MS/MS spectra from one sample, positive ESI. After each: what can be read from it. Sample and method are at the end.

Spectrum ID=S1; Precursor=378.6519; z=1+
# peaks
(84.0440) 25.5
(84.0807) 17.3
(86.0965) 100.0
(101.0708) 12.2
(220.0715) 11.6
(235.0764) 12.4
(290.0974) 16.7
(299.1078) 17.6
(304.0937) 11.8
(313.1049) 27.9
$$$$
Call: By mass alone: 101.0708 C4H9N2O+, 86.0965 C5H12N+, 84.0807 C5H10N+, 84.0440 C4H6NO+. Often a marker: 86.0965 (leucine or isoleucine immonium), 84.0807 (lysine or pipecolate immonium), 84.0440 (glutamate or glutamine fragment); isomers are possible. No formula scored well. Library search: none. It comes off at 377 s. Collision energy 32.

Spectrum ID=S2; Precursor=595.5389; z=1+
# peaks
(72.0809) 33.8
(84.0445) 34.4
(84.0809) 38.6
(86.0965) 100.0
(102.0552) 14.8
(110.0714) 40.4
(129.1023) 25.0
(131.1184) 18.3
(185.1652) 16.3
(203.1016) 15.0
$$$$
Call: By mass alone: 131.1184 C6H15N2O+, 129.1023 C6H13N2O+, 110.0714 C5H8N3+, 102.0552 C4H8NO2+, 86.0965 C5H12N+, 84.0809 C5H10N+, 84.0445 C4H6NO+, 72.0809 C4H10N+. Often a marker: 110.0714 (histidine immonium), 86.0965 (leucine or isoleucine immonium), 84.0809 (lysine or pipecolate immonium); isomers are possible. No formula scored well. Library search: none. It comes off at 379 s. Collision energy 32.

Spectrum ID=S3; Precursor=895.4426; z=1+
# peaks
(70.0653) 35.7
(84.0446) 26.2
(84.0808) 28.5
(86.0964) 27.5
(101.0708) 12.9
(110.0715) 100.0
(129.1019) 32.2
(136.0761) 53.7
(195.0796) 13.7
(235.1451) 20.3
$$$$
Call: By mass alone: 136.0761 C8H10NO+, 129.1019 C6H13N2O+, 110.0715 C5H8N3+, 101.0708 C4H9N2O+, 86.0964 C5H12N+, 84.0808 C5H10N+, 84.0446 C4H6NO+, 70.0653 C4H8N+. Often a marker: 136.0761 (tyrosine immonium), 110.0715 (histidine immonium), 86.0964 (leucine or isoleucine immonium); isomers are possible. No formula scored well. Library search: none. The spectrum may be mixed. It comes off at 380 s. Collision energy 32.

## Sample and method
Organism or sample type: Homo sapiens
Instrument: Thermo Q Exactive HF-X Orbitrap
Study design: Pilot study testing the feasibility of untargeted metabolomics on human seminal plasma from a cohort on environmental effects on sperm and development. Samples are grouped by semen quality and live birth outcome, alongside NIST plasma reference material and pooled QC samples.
Material: seminal plasma
Clinical group: normal semen quality
Birth outcome: Live birth
Sample: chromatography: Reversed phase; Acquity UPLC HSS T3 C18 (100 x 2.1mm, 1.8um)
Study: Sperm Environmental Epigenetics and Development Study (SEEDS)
